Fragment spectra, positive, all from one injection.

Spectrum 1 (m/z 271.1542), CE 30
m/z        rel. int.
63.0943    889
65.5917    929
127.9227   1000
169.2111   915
Ion formula probably C14H23O5+. This scan alone may not settle the call. Much of the strong signal is not assigned to this ion. The spectrum may be mixed. Retention time: 27.7 min.

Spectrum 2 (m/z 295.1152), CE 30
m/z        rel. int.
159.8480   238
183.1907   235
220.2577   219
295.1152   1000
Ion formula probably C13H20NaO6+. This ion alone may not settle the call. The spectrum may be mixed. Retention time: 27.7 min.

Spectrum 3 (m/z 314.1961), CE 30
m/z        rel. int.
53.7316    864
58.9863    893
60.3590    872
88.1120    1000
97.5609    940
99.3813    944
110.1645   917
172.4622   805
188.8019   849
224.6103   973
Ion formula probably C16H28NO5+. This ion alone may not settle the call. Much of the strong signal is not assigned to this ion. The spectrum may be mixed. Retention time: 27.7 min.

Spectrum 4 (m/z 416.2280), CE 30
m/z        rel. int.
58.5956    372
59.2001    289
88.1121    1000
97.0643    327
Ion formula probably C20H34NO8+. This ion alone may not settle the call. Estimated probability 0.68. The spectrum may be mixed. Retention time: 27.7 min.
Annotated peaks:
97.0643 C6H9O+
88.1121 C5H14N+

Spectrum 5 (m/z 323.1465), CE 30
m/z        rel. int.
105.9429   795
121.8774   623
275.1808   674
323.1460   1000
Ion formula probably C15H24NaO6+. This scan alone may not settle the call. Much of the strong signal is not assigned to this ion. The spectrum may be mixed. Retention time: 27.7 min.

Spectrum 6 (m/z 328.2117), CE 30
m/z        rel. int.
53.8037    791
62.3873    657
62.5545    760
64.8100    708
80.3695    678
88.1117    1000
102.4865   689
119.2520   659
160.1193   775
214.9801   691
Ion formula C17H30NO5+; adduct and structure open. This scan alone may not settle the call. Much of the strong signal is not assigned to this ion. The spectrum may be mixed. Retention time: 27.7 min.

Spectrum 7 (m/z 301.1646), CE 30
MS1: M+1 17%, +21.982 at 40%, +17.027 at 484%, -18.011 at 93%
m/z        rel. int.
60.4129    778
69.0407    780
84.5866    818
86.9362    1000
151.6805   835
Ion formula C15H25O6+; adduct and structure open. This ion alone may not settle the call. Much of the strong signal is not assigned to this ion. Retention time: 27.7 min.

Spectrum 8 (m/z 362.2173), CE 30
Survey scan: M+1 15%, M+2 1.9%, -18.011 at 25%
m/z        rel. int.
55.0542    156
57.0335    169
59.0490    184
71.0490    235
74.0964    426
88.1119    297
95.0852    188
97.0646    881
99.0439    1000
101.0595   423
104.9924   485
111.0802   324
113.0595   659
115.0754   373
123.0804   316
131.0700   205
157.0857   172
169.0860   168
Ion formula probably C17H32NO7+. Estimated probability 0.59. Retention time: 27.7 min.
Annotated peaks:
169.0860 C9H13O3+
157.0857 C8H13O3+
131.0700 C6H11O3+
123.0804 C8H11O+
115.0754 C6H11O2+
113.0595 C6H9O2+
111.0802 C7H11O+
101.0595 C5H9O2+
99.0439 C5H7O2+
97.0646 C6H9O+
95.0852 C7H11+
71.0490 C4H7O+
59.0490 C3H7O+
57.0335 C3H5O+
55.0542 C4H7+

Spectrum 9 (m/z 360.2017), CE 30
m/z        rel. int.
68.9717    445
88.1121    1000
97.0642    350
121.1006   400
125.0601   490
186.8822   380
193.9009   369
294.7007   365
Ion formula probably C17H30NO7+. This scan alone may not settle the call. Estimated probability 0.87. The spectrum may be mixed. Retention time: 27.7 min.
Annotated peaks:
125.0601 C7H9O2+
121.1006 C9H13+
97.0642 C6H9O+
88.1121 C5H14N+

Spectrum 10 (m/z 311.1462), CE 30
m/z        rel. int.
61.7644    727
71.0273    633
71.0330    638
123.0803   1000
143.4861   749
Ion formula C14H24NaO6+; adduct and structure open. This ion alone may not settle the call. Much of the strong signal is not assigned to this ion. The spectrum may be mixed. Retention time: 27.7 min.

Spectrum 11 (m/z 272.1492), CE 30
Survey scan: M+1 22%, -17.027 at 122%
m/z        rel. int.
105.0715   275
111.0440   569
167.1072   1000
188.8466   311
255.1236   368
Ion formula probably C13H22NO5+. Estimated probability 0.64. Retention time: 27.7 min.
Annotated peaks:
167.1072 C10H15O2+
111.0440 C6H7O2+

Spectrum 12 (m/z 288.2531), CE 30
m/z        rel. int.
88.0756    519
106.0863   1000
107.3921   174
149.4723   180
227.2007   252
[M+H]+ of C16H33NO3: Lauryl diethanolamide, CCCCCCCCCCCC(=O)N(CCO)CCO, or an isomer much like it. Class: Fatty Acyls. Estimated probability 0.99. The spectrum may be mixed. Retention time: 27.7 min.
Annotated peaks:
227.2007 C14H27O2+ (loss of C2H7NO)
106.0863 C4H12NO2+
88.0756 C4H10NO+
Chance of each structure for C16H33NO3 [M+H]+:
Lauryl diethanolamide, CCCCCCCCCCCC(=O)N(CCO)CCO (0.16)
none of these (0.84)

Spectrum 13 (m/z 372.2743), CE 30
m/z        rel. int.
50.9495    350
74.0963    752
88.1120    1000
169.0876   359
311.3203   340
Ion formula probably C20H38NO5+. Estimated probability 0.89. The spectrum may be mixed. Retention time: 27.7 min.
Annotated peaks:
169.0876 C12H11N+•
88.1120 C5H14N+
74.0963 C4H12N+

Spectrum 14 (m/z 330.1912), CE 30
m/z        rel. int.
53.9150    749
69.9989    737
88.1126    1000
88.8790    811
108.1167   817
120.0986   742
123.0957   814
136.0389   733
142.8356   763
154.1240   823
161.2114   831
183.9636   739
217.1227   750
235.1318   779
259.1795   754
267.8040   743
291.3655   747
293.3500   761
Ion formula probably C16H28NO6+. Much of the strong signal is not assigned to this ion. The spectrum may be mixed. Retention time: 27.7 min.

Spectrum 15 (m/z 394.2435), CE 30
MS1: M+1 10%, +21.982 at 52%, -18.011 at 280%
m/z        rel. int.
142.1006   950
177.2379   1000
Ion formula probably C18H36NO8+. This ion alone may not settle the call. Much of the strong signal is not assigned to this ion. Retention time: 27.7 min.

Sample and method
Organism: Caenorhabditis elegans
Instrument: Thermo Orbitrap ID-X Tribrid
Medium: NGM plates with OP50, 51 mM NaCl
Method: positive mode lipidomics, C18
Genotype: osm-8(dr170) mutant
Time: day 1 adult
Material: whole worms (day 1 adults)
Run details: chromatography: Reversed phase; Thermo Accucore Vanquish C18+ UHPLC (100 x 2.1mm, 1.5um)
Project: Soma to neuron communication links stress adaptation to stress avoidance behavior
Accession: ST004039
